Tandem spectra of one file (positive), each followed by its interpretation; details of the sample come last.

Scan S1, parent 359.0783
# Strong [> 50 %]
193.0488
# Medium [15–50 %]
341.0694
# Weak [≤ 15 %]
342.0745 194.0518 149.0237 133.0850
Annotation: Tentative composition C18H15O8+. A better scan would help confirm this. Confidence 0.71. Elutes at 4.1 min.
Assigned peaks: 193.0488 C10H9O4+ (loss of C8H6O4); 149.0237 C8H5O3+

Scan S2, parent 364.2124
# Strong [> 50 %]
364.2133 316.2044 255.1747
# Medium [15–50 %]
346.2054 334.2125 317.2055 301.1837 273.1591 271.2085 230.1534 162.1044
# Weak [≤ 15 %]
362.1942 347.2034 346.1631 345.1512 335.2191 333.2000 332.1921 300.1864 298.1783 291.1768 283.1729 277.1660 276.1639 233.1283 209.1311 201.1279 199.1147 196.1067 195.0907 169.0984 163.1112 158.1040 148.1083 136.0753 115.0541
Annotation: Tentative composition C20H30NO5+. A better scan would help confirm this. Elutes at 4.2 min.

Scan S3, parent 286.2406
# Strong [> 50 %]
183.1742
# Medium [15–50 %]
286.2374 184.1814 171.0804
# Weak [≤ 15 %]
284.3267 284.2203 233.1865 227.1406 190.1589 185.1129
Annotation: Candidate ion formulas, none certain: C16H32NO3+ 0.17. Elutes at 4.2 min.

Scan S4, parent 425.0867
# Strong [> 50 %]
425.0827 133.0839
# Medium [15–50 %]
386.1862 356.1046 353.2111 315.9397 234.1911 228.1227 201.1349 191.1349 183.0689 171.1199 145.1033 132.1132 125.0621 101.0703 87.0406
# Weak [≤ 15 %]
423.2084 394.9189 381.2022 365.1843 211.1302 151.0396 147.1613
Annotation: Composition C20H18NaO9+; not identified further. Another ion of the same compound would help confirm this. Some main peaks are unassigned, so the spectrum may be mixed. Elutes at 4.2 min.

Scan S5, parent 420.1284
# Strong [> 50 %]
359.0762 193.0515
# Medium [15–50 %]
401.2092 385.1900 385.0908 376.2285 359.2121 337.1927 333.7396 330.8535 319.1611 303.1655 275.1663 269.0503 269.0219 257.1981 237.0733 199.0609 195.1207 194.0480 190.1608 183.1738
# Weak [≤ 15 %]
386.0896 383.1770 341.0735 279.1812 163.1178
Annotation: Composition C20H22NO9+; not identified further. A better scan would help confirm this. Some main peaks are unassigned, so the spectrum may be mixed. Elutes at 4.2 min.

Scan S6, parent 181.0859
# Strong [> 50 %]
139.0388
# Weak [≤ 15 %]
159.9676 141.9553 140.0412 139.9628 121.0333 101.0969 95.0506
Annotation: [M+H]+ of C10H12O3; best candidate, uncertain: Propylparaben, CCCOC(=O)c1ccc(O)cc1. Likely class: Benzene and substituted derivatives. Confidence 0.54. Elutes at 4.2 min.
Possible structures for C10H12O3 [M+H]+ (probability): Propylparaben, CCCOC(=O)c1ccc(O)cc1 (54%); Isopropylparaben, CC(C)OC(=O)c1ccc(O)cc1 (23%); something else (23%)
Assigned peaks: 139.0388 C7H7O3+ (loss of C3H6); 95.0506 C6H7O+ (loss of C4H6O2)

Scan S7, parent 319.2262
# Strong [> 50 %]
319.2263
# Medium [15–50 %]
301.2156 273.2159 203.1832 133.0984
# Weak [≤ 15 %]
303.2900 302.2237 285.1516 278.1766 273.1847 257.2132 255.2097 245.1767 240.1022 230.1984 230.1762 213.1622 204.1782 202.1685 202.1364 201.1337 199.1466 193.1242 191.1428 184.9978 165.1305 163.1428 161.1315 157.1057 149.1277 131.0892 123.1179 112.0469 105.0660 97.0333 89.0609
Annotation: Composition C20H31O3+; not identified further. Elutes at 4.3 min.

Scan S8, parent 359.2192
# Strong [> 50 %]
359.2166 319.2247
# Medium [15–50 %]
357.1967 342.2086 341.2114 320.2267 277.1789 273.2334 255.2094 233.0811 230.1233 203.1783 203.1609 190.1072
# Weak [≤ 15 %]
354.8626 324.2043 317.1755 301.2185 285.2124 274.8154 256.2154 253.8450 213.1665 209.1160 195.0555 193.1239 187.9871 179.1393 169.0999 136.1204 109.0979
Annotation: Tentative composition C20H32NaO4+. A better scan would help confirm this. Confidence 0.75. Elutes at 4.3 min.
Assigned peaks: 359.2166 C20H32NaO4+ precursor; 341.2114 C20H30NaO3+ (loss of H2O); 317.1755 C17H26NaO4+ (loss of C3H6); 301.2185 C20H29O2+ (loss of H3NaO2); 193.1239 C12H17O2+ (loss of C8H15NaO2); 179.1393 C10H20NaO+ (loss of C10H12O3)

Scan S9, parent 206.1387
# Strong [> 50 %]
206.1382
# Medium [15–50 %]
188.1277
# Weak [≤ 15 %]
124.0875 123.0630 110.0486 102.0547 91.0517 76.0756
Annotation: [M+H]+ of C9H19NO4; best candidate, uncertain: Dexpanthenol, CC(C)(CO)C(O)C(=O)NCCCO. Confidence 0.61. Elutes at 4.3 min.
Possible structures for C9H19NO4 [M+H]+ (probability): Dexpanthenol, CC(C)(CO)C(O)C(=O)NCCCO (61%); 2,3-dihydroxy-N-(3-hydroxypropyl)-3-methylpentanamide, CCC(C)(O)C(O)C(=O)NCCCO (4%); something else (35%)
Assigned peaks: 206.1382 C9H20NO4+ precursor; 188.1277 C9H18NO3+ (loss of H2O); 102.0547 C4H8NO2+ (loss of C5H12O2); 76.0756 C3H10NO+ (loss of C6H10O3)

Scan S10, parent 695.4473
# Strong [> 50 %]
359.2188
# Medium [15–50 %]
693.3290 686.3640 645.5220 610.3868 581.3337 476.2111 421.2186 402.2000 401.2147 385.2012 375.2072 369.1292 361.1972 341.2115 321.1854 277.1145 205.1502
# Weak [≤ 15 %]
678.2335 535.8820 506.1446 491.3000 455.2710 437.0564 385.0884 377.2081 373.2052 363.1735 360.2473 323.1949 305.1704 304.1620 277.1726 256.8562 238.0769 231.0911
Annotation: Tentative composition C40H64NaO8+. Another ion of the same compound would help confirm this. Confidence 0.69. Elutes at 4.3 min.
Assigned peaks: 455.2710 C26H40NaO5+; 385.0884 C18H18NaO8+; 323.1949 C20H28NaO2+; 305.1704 C16H26NaO4+

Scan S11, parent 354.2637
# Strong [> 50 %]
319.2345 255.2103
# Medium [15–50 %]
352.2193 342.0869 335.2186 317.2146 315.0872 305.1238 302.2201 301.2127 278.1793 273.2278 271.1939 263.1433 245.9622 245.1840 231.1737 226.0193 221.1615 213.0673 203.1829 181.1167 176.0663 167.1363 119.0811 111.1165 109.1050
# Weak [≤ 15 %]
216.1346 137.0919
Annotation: Tentative composition C20H36NO4+. Some main peaks are unassigned, so the spectrum may be mixed. Elutes at 4.3 min.

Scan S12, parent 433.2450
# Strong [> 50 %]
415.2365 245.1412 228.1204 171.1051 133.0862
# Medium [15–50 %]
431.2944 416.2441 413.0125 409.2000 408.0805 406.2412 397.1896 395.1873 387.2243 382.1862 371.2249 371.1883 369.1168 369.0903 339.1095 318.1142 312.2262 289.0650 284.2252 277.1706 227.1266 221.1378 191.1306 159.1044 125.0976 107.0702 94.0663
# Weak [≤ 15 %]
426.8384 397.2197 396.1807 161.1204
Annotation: Composition C21H37O9+; not identified further. A better scan would help confirm this. Some main peaks are unassigned, so the spectrum may be mixed. Elutes at 4.3 min.

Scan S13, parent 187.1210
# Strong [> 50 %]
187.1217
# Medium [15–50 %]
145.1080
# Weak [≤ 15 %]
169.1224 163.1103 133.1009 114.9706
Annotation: Composition C10H16N2Na+; not identified further. Another ion of the same compound would help confirm this. Elutes at 4.3 min.

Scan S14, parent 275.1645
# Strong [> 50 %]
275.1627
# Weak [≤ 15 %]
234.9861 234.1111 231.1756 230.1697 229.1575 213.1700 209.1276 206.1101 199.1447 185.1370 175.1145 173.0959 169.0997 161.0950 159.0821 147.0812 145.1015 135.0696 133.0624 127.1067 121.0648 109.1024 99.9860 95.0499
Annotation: C17H23O3+; most likely C17H22O3 as [M+H]+. No structure assigned. Confidence 0.72. Elutes at 4.3 min.
Possible structures for C17H22O3 [M+H]+ (probability): CC1(C(=O)O)CCCC2(C)C3=CC(=O)CCC3=CCC12 (35%); Podocarpic acid, CC1(C(=O)O)CCCC2(C)c3cc(O)ccc3CCC12 (12%); COc1ccc2c(c1)C1(C)CCCC(C)(C(=O)O)C1C2 (5%); CCC1(C)C(=O)OC2C3=C(C)C(=O)C=CC3(C)CCC21 (3%); something else (45%)
Assigned peaks: 275.1627 C17H23O3+ precursor; 231.1756 C16H23O+ (loss of CO2); 229.1575 C16H21O+ (loss of CH2O2); 173.0959 C12H13O+ (loss of C5H10O2); 169.0997 C13H13+ (loss of C4H10O3); 161.0950 C11H13O+ (loss of C6H10O2); 159.0821 C11H11O+ (loss of C6H12O2); 147.0812 C10H11O+ (loss of C7H12O2); 145.1015 C11H13+ (loss of C6H10O3); 121.0648 C8H9O+ (loss of C9H14O2); 109.1024 C8H13+ (loss of C9H10O3); 95.0499 C6H7O+ (loss of C11H16O2)

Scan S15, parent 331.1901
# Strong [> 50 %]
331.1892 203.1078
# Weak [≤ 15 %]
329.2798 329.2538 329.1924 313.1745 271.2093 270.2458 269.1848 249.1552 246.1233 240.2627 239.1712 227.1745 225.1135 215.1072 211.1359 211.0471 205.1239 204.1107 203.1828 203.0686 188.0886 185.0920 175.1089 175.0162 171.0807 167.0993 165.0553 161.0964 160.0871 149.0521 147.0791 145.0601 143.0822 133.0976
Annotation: C20H27O4+; most likely C20H26O4 as [M+H]+. No structure assigned. Confidence 0.82. Elutes at 4.4 min.
Assigned peaks: 331.1892 C20H27O4+ precursor; 225.1135 C12H17O4+ (loss of C8H10); 215.1072 C14H15O2+ (loss of C6H12O2); 205.1239 C13H17O2+ (loss of C7H10O2); 203.1078 C13H15O2+ (loss of C7H12O2); 203.0686 C12H11O3+ (loss of C8H16O); 171.0807 C12H11O+ (loss of C8H16O3); 165.0553 C9H9O3+ (loss of C11H18O); 161.0964 C11H13O+ (loss of C9H14O3); 147.0791 C10H11O+ (loss of C10H16O3)

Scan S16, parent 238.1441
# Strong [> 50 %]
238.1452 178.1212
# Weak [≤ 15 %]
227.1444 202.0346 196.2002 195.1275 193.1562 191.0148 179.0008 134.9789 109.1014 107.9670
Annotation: C13H20NO3+; most likely C13H19NO3 as [M+H]+. No structure assigned. A better scan would help confirm this. Confidence 0.72. Elutes at 4.4 min.
Assigned peaks: 238.1452 C13H20NO3+ precursor; 178.1212 C11H16NO+ (loss of C2H4O2); 109.1014 C8H13+ (loss of C5H7NO3)

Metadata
Source: Homo sapiens
Mass spectrometer: maXis
Preparation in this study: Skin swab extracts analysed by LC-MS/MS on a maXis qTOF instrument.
This injection: material: skin swab extract
Study: skin swabs
Keywords: skin swabs, lesions
MassIVE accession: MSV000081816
